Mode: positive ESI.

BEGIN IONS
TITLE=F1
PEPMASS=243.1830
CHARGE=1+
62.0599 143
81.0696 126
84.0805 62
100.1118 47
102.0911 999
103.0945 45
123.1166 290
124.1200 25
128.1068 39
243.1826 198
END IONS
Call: Fragments with one fitting formula: 123.1166 C9H15+, 102.0911 C5H12NO+, 84.0805 C5H10N+, 81.0696 C6H9+, 62.0599 C2H8NO+. No formula scored well. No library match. tR 133 s.

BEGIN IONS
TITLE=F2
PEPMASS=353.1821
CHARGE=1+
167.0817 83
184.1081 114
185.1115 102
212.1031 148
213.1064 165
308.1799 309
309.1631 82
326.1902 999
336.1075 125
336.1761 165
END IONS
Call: Ion formula C16H25N4O5+; adduct and structure open. This scan alone may not settle the call. Some main peaks are unassigned, so the spectrum may be mixed. tR 135 s.

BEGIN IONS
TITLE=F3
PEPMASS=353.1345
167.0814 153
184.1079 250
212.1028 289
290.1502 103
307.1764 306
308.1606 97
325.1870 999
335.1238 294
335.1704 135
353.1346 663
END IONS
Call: Tentative composition C16H21N2O7+. This scan alone may not settle the call. tR 136 s.

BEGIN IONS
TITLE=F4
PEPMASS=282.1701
110.0595 31 C6H8NO+
134.0959 38 C9H12N+
208.1325 52 C12H18NO2+ (C3H6O2 lost)
222.1481 31 C13H20NO2+ (C2H4O2 lost)
236.0909 27
236.1270 28 C13H18NO3+ (C2H6O lost)
246.1308 32
264.1221 59
264.1586 48 C15H22NO3+ (H2O lost)
282.1691 999 C15H24NO4+ (precursor)
END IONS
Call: Ion formula C15H24NO4+; adduct and structure open. (p = 0.98). tR 138 s.

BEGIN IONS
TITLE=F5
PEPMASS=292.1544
122.0598 37 C7H8NO+
124.0390 31 C6H6NO2+
124.0754 32 C7H10NO+
136.0616 52
168.0653 29 C8H10NO3+
182.0810 29 C9H12NO3+
246.1120 37 C14H16NO3+ (C2H6O lost)
274.1072 44
274.1435 43 C16H20NO3+ (H2O lost)
292.1541 999 C16H22NO4+ (precursor)
END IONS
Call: Ion C16H22NO4+, likely [M+H]+ of C16H21NO4; structure open. (p = 0.80). tR 139 s.

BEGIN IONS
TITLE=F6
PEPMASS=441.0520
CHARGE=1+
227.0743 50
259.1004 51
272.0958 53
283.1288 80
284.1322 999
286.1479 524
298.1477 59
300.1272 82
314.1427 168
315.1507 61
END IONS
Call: Probably not a sample metabolite as such: calcium adduct ion, CaC17H21O9S+. (p = 0.51). tR 141 s.

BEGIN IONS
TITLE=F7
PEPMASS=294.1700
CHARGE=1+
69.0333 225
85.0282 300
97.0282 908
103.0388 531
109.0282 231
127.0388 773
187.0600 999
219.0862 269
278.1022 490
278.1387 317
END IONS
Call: Fragments with one fitting formula: 127.0388 C6H7O3+, 109.0282 C6H5O2+, 103.0388 C4H7O3+, 97.0282 C5H5O2+, 85.0282 C4H5O2+, 69.0333 C4H5O+. No formula scored well. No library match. tR 142 s.

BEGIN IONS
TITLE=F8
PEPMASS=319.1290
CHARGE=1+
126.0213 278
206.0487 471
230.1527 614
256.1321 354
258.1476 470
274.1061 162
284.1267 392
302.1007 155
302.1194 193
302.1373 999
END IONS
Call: Tentative composition C16H19N2O5+. This ion alone may not settle the call. Some main peaks are unassigned, so the spectrum may be mixed. tR 144 s.

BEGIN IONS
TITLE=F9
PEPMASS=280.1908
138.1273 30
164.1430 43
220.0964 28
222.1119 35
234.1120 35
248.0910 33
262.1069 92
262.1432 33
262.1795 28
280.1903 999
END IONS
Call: Ion formula C16H26NO3+; adduct and structure open. tR 146 s.

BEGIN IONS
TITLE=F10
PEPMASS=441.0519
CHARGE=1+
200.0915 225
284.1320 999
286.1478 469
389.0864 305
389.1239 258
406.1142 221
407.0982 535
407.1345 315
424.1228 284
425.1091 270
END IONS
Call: Probably not a sample metabolite as such: calcium adduct ion, CaC17H21O9S+. (p = 0.53). tR 148 s.

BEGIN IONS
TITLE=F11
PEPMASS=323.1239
166.0974 44
255.0762 60 C14H11N2O3+ (CH8O3 lost)
263.1030 47 C13H15N2O4+ (C2H4O2 lost)
273.0869 79 C14H13N2O4+ (CH6O2 lost)
277.1186 61 C14H17N2O4+ (CH2O2 lost)
287.1027 245 C15H15N2O4+ (2 H2O lost)
291.0977 74 C14H15N2O5+ (CH4O lost)
305.1133 296 C15H17N2O5+ (H2O lost)
305.1497 101
323.1240 999 C15H19N2O6+ (precursor)
END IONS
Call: Ion C15H19N2O6+, likely [M+H]+ of C15H18N2O6; structure open. (p = 0.88). tR 149 s.

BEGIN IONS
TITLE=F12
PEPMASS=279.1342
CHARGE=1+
120.0804 171 C8H10N+
147.0913 999 C9H11N2+
165.0655 124 C8H9N2O2+
166.0859 116 C9H12NO2+
235.1077 112 C12H15N2O3+ (C2H4O lost)
249.1230 145 C13H17N2O3+ (CH2O lost)
263.1027 220 C13H15N2O4+ (CH4 lost)
263.1387 393
264.1224 119
264.1590 106
END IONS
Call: Ion formula C14H19N2O4+; adduct and structure open. This scan alone may not settle the call. (p = 0.93). tR 149 s.

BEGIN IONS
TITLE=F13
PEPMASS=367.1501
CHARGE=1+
138.0913 55 C8H12NO+
305.1498 54 C16H21N2O4+ (CH2O3 lost)
307.1289 63 C15H19N2O5+ (C2H4O2 lost)
321.1446 83 C16H21N2O5+ (CH2O2 lost)
331.1285 83 C17H19N2O5+ (2 H2O lost)
335.1238 115 C16H19N2O6+ (CH4O lost)
349.1026 121
349.1396 294 C17H21N2O6+ (H2O lost)
349.1777 60
367.1508 999 C17H23N2O7+ (precursor)
END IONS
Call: Tentative composition C17H23N2O7+. (p = 0.69). tR 153 s.

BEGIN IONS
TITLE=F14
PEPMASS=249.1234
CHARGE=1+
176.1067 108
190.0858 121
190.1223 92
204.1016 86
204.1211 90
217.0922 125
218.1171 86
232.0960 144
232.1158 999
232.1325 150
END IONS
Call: Tentative composition C13H17N2O3+. Some main peaks are unassigned, so the spectrum may be mixed. tR 154 s.

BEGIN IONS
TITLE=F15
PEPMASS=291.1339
131.0811 100 C5H11N2O2+
138.0546 157 C7H8NO2+
139.0580 193
173.0918 60 C7H13N2O3+
229.1329 59 C14H17N2O+ (CH2O3 lost)
231.1123 117 C13H15N2O2+ (C2H4O2 lost)
245.1281 123 C14H17N2O2+ (CH2O2 lost)
259.1071 77 C14H15N2O3+ (CH4O lost)
273.1229 156 C15H17N2O3+ (H2O lost)
291.1335 999 C15H19N2O4+ (precursor)
END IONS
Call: Tentative composition C15H19N2O4+. (p = 0.75). tR 155 s.

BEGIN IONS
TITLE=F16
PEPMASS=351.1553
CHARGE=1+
219.1127 767 C12H15N2O2+
221.0922 177 C11H13N2O3+
275.1031 195 C14H15N2O4+ (C3H8O2 lost)
293.1131 310 C14H17N2O5+ (C3H6O lost)
307.1292 295 C15H19N2O5+ (C2H4O lost)
321.1082 919 C15H17N2O6+ (C2H6 lost)
321.1447 275 C16H21N2O5+ (CH2O lost)
335.1236 999 C16H19N2O6+ (CH4 lost)
335.1602 550
336.1076 267
END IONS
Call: Ion formula C17H23N2O6+; adduct and structure open. This scan alone may not settle the call. (p = 0.95). tR 159 s.

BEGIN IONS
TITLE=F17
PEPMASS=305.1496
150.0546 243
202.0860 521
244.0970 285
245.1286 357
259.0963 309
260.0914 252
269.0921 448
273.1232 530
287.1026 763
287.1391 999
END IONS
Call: Precursor loses H2O to 287.1391, CH4O to 273.1232, C2H7N to 260.0914, C2H4O2 to 245.1286. No formula scored well. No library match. tR 162 s.

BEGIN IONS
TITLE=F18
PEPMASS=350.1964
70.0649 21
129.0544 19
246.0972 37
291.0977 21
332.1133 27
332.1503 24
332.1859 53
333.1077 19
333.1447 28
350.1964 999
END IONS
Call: Precursor loses H2O to 332.1859. Fragments with one fitting formula: 129.0544 C6H9O3+, 70.0649 C4H8N+. Possible markers: 70.0649 (proline immonium). No formula scored well. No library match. tR 164 s.

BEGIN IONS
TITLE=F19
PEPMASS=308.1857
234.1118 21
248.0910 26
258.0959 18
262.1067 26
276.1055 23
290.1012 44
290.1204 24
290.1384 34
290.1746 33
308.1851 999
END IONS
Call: Tentative composition C17H26NO4+. tR 164 s.

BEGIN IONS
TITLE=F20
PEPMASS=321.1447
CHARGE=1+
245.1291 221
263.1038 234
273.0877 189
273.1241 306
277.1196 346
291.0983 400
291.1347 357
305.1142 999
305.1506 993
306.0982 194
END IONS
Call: Ion formula C16H21N2O5+; adduct and structure open. This scan alone may not settle the call. tR 166 s.

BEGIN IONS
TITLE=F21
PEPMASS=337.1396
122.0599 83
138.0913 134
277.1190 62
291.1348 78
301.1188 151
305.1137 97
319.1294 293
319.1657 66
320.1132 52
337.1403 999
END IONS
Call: Ion formula C16H21N2O6+; adduct and structure open. tR 172 s.

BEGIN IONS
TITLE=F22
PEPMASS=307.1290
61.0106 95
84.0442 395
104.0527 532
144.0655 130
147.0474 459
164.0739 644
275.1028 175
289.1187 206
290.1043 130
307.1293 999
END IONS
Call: Ion formula C15H19N2O5+; adduct and structure open. This scan alone may not settle the call. tR 173 s.

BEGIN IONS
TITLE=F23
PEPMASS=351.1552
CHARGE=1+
277.1189 37
291.1343 53 C15H19N2O4+ (C2H4O2 lost)
301.1182 51 C16H17N2O4+ (CH6O2 lost)
305.1143 37
305.1497 48 C16H21N2O4+ (CH2O2 lost)
319.1290 124 C16H19N2O5+ (CH4O lost)
333.1083 94
333.1447 210 C17H21N2O5+ (H2O lost)
334.1293 42
351.1556 999 C17H23N2O6+ (precursor)
END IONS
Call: Tentative composition C17H23N2O6+. (p = 0.75). tR 173 s.

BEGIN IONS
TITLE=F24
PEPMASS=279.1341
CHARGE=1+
175.0750 320 C11H11O2+
203.1173 383 C12H15N2O+ (C2H4O3 lost)
221.0920 342 C11H13N2O3+ (C3H6O lost)
221.1280 517 C12H17N2O2+ (C2H2O2 lost)
221.1642 360
231.1121 327 C13H15N2O2+ (CH4O2 lost)
249.1228 726 C13H17N2O3+ (CH2O lost)
263.1029 592 C13H15N2O4+ (CH4 lost)
263.1385 999
264.1222 389
END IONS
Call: Tentative composition C14H19N2O4+. May be an in-source fragment. (p = 0.83). tR 174 s.

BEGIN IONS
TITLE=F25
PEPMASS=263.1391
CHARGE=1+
70.0649 81 C4H8N+
72.0805 596 C4H10N+
166.0861 98 C9H12NO2+ (C5H7NO lost)
176.1305 108 C11H16N2+•
204.1018 257 C12H14NO2+ (C2H5NO lost)
205.0970 113 C11H13N2O2+ (C3H6O lost)
233.0918 116 C12H13N2O3+ (C2H6 lost)
233.1282 112 C13H17N2O2+ (CH2O lost)
247.1076 999 C13H15N2O3+ (CH4 lost)
247.1440 154
END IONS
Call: Ion C14H19N2O3+, likely [M+H]+ of C14H18N2O3; structure open. (p = 0.90). tR 178 s.

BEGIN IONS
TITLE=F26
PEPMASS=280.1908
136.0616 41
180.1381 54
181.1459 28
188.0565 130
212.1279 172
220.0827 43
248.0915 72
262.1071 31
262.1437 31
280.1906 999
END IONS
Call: Tentative composition C16H26NO3+. This scan alone may not settle the call. tR 181 s.

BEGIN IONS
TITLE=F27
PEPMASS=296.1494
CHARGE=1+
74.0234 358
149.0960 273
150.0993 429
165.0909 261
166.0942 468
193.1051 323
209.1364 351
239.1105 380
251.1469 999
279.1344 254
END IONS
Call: Ion formula C15H22NO5+; adduct and structure open. This scan alone may not settle the call. Some main peaks are unassigned, so the spectrum may be mixed. tR 182 s.

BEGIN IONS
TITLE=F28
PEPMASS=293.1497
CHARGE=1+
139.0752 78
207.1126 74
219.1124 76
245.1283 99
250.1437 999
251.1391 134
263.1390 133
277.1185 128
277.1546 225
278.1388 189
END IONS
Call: Probably not a sample metabolite as such: calcium adduct ion, CaC9H25N4O4+. (p = 0.60). tR 184 s.

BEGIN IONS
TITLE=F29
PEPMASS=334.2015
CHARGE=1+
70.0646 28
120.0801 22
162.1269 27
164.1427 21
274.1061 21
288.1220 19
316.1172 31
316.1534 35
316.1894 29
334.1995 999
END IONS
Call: Tentative composition C19H28NO4+. tR 184 s.

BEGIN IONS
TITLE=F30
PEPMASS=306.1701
152.0701 44 C8H10NO2+
228.1375 35 C15H18NO+ (C2H6O3 lost)
246.1117 36 C14H16NO3+ (C3H8O lost)
260.1637 36 C16H22NO2+ (CH2O2 lost)
262.1793 33 C16H24NO2+ (CO2 lost)
274.1066 120
274.1429 96 C16H20NO3+ (CH4O lost)
288.1220 78
288.1585 82 C17H22NO3+ (H2O lost)
306.1691 999 C17H24NO4+ (precursor)
END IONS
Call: Ion formula C17H24NO4+; adduct and structure open. (p = 0.99). tR 185 s.

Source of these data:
Instrument: Orbitrap Fusion Lumos
Material: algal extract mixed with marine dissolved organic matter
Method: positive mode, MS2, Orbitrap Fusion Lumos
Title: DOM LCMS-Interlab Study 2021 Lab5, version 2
